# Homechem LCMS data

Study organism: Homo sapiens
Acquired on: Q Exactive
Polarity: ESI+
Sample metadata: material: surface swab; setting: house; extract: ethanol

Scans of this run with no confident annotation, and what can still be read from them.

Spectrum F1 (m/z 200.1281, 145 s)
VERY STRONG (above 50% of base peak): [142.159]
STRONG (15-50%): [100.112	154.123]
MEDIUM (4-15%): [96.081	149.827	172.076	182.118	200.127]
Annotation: Composition C10H18NO3+; not identified further.

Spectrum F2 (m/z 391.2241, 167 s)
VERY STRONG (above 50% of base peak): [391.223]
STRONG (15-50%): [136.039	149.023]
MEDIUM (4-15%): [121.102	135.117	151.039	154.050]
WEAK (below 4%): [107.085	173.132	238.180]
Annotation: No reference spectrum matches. Candidate ion formulas, none certain: C21H31N2O5+ (score 0.16, explains 85%). By mass alone: 154.050 C7H8NO3+, 135.117 C10H15+, 121.102 C9H13+, 107.085 C8H11+.

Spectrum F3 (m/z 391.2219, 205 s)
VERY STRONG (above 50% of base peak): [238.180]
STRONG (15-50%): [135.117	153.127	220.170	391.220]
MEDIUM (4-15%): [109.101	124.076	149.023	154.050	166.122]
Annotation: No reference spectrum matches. Candidate ion formulas, none certain: C21H31N2O5+ (score 0.19, explains 100%). By mass alone: 166.122 C10H16NO+, 154.050 C7H8NO3+, 153.127 C10H17O+, 135.117 C10H15+, 124.076 C7H10NO+, 109.101 C8H13+.

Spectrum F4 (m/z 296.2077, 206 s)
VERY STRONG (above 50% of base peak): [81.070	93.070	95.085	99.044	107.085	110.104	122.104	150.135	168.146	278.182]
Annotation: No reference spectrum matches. Formula: undetermined. By mass alone: 107.085 C8H11+, 95.085 C7H11+, 93.070 C7H9+, 81.070 C6H9+.

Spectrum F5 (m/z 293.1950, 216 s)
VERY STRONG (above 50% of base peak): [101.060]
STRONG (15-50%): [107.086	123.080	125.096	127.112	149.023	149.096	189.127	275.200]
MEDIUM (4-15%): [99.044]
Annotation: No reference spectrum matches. Candidate ion formulas, none certain: C14H29O6+ (score 0.33, explains 95%). By mass alone: 149.096 C10H13O+, 127.112 C8H15O+, 125.096 C8H13O+, 123.080 C8H11O+, 107.086 C8H11+, 101.060 C5H9O2+.

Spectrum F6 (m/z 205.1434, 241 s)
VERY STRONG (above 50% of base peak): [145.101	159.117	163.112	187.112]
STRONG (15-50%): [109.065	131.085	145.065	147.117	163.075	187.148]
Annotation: Tentative composition C10H21O4+. This spectrum alone may not be enough to confirm it.

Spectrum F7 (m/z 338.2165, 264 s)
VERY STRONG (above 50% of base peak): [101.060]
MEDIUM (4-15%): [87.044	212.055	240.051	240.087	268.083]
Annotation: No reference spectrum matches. Candidate ion formulas, none certain: C15H32NO7+ (score 0.17, explains 54%). By mass alone: 101.060 C5H9O2+.

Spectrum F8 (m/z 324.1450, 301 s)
VERY STRONG (above 50% of base peak): [250.071 [C12H12NO5+ (C4H10O lost)]	278.102 [C14H16NO5+ (C2H6O lost)]]
STRONG (15-50%): [204.029	222.041 [C10H8NO5+ (C6H14O lost)]	232.061]
MEDIUM (4-15%): [164.107 [C10H14NO+ (C6H8O5 lost)]	194.044 [C9H8NO4+ (C7H14O2 lost)]	222.075 [C11H12NO4+ (C5H10O2 lost)]	250.108 [C13H16NO4+ (C3H6O2 lost)]	324.143 [precursor]]
Annotation: Tentative composition C16H22NO6+.

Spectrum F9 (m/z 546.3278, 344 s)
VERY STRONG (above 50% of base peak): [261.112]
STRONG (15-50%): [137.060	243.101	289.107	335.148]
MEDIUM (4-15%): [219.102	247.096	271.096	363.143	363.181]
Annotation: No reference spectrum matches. Formula: undetermined. By mass alone: 137.060 C8H9O2+.

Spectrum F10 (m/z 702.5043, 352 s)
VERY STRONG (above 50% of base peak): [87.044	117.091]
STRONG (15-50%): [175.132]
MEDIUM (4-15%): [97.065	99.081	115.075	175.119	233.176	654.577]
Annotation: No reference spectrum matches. Formula: undetermined. By mass alone: 117.091 C6H13O2+, 115.075 C6H11O2+, 87.044 C4H7O2+.

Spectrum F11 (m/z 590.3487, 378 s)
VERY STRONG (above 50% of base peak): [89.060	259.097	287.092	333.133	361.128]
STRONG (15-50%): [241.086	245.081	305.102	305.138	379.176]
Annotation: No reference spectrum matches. Formula: undetermined. By mass alone: 89.060 C4H9O2+. Possible markers: 89.060 (polyethylene glycol unit).

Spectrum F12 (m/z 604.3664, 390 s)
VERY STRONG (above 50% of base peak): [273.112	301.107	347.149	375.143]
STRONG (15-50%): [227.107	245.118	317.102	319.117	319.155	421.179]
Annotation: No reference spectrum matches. Formula: undetermined.

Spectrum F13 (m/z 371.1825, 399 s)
VERY STRONG (above 50% of base peak): [371.183 [precursor]]
STRONG (15-50%): [149.096 [C10H13O+]	259.058 [C12H12NaO5+ (C8H16 lost)]]
MEDIUM (4-15%): [111.041 [C4H8NaO2+]	121.101 [C9H13+]	177.091 [C11H13O2+ (C9H15NaO3 lost)]	223.133 [C13H19O3+ (C7H9NaO2 lost)]	251.128 [C14H19O4+ (C6H9NaO lost)]	279.231	320.323]
Annotation: Tentative composition C20H28NaO5+.

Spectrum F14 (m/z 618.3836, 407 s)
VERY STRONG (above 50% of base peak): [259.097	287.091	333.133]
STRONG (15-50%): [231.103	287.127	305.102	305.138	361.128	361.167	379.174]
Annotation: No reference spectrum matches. Formula: undetermined.

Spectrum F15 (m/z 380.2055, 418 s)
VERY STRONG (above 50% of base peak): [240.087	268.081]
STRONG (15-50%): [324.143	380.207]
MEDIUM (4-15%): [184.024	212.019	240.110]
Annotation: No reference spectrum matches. Candidate ion formulas, none certain: C20H30NO6+ (score 0.13, explains 58%). Neutral losses: C4H8 to 324.143.
